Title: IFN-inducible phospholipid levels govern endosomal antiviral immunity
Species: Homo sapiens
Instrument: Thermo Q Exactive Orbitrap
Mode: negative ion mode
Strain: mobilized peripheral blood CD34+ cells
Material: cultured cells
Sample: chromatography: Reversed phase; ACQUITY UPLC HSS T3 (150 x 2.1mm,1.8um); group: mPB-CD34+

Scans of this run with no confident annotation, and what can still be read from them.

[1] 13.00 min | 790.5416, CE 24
281.249 (999, C18H33O2-), 329.249 (841, C22H33O2-), 253.218 (696, C16H29O2-), 255.234 (643, C16H31O2-), 92.076 (192), 716.527 (189), 59.012 (160), 285.260 (156, C21H33-), 282.254 (136), 227.203 (123, C14H27O2-), 730.574 (116), 330.252 (115), 256.238 (105), 478.298 (97), 303.232 (94), 429.825 (83), 419.252 (79), 424.845 (75), 191.151 (73), 245.168 (61)
Annotation?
Probably PE 40:6, C45H78NO8P, as [M-H]-. A better scan would help confirm this. Estimated probability 0.71. The spectrum may be mixed.

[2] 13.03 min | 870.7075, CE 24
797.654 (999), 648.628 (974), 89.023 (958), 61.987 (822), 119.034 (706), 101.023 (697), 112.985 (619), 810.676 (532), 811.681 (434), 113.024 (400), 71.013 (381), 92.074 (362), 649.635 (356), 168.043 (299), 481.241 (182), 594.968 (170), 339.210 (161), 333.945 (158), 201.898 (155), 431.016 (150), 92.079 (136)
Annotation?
Tentative composition C50H96NO10-.

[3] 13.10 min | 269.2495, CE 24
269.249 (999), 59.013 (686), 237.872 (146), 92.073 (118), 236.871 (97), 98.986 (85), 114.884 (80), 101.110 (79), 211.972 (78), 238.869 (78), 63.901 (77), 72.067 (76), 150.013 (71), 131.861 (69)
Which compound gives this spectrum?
Ion formula C17H33O2-; adduct and structure open. A better scan would help confirm this. The spectrum may be mixed.

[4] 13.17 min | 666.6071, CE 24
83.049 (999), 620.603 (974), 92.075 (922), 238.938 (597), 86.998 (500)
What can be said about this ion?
Ion formula C41H80NO5-; adduct and structure open. Much of the strong signal is not assigned to this ion.

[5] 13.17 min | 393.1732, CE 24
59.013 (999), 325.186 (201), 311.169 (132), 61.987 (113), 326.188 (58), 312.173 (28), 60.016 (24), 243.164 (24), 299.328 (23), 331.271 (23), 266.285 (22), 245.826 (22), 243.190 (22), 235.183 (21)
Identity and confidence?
Tentative composition C19H30NaO5S-. This ion alone may not settle the call.

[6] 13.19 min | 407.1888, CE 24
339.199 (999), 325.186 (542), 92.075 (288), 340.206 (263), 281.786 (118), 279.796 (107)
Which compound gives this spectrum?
Tentative composition C20H32NaO5S-. This ion alone may not settle the call.

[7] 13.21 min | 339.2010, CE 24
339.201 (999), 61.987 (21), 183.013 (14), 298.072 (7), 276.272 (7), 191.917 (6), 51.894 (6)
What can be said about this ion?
Tentative composition C19H31O3S-. A better scan would help confirm this.

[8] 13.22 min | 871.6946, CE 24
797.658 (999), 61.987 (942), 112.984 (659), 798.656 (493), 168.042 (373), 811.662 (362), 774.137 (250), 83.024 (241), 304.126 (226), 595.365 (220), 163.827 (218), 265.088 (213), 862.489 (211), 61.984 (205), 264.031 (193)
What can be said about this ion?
Tentative composition C49H96N2O8P-.

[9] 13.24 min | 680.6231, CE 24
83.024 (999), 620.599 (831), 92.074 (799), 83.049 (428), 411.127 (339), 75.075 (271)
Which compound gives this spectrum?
Ion formula C42H82NO5-; adduct and structure open.

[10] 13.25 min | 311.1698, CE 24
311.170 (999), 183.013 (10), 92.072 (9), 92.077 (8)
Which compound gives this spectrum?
Likely formula C17H28O3S ([M-H]-, ion C17H27O3S-).

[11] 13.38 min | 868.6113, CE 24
255.233 (999, C16H31O2-), 331.265 (690, C22H35O2-), 92.074 (511), 443.041 (374), 281.249 (359, C18H33O2-), 61.987 (275), 303.233 (244, C20H31O2-), 362.728 (226), 387.215 (207, C16H36O8P-), 83.915 (177)
What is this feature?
Tentative composition C48H87NO10P-. Likely class: Glycerophospholipids. Estimated probability 0.63.

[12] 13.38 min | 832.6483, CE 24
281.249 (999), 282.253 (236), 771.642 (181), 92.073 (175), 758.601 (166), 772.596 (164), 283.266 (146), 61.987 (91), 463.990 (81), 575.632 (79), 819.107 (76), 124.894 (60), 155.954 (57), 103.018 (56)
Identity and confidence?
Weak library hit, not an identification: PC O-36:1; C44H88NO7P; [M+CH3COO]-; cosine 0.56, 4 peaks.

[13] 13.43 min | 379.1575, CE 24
311.170 (999, C17H27O3S- (CHNaO2 lost)), 312.174 (182), 297.154 (166, C16H25O3S- (C2H3NaO2 lost)), 92.076 (154), 61.987 (87), 271.093 (81), 345.221 (71), 127.018 (67, C7H4NaO-), 242.948 (65), 157.936 (61)
Which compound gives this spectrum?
Likely formula C17H28O3S ([M-H+HCOONa]-, ion C18H28NaO5S-). Likely class: Benzene and substituted derivatives. This ion alone may not settle the call. Estimated probability 0.82.

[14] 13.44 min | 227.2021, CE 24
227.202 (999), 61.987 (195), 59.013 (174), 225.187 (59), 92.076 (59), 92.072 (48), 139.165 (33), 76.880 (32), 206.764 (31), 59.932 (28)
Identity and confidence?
Tentative composition C14H27O2-. Possibly formed in the source.

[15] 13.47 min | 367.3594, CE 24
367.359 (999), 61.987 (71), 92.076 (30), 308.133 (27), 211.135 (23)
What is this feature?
Tentative composition C24H47O2-.

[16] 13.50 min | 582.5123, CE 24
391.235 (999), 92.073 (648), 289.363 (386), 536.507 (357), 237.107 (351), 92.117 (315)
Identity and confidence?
Tentative composition C35H68NO5-. Much of the strong signal is not assigned to this ion.

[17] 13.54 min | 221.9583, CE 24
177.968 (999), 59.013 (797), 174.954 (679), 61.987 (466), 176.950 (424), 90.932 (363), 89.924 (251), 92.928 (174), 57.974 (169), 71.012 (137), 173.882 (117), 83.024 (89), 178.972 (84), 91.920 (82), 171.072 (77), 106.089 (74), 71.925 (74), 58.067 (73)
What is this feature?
Likely inorganic or metal-containing ion. Estimated probability 0.80.

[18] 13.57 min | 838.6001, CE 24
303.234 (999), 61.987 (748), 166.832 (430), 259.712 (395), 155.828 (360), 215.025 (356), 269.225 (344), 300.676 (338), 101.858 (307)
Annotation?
Tentative composition C47H85NO9P-.

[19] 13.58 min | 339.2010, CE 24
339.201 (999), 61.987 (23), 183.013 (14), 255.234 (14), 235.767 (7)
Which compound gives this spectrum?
Tentative composition C19H31O3S-. A better scan would help confirm this.
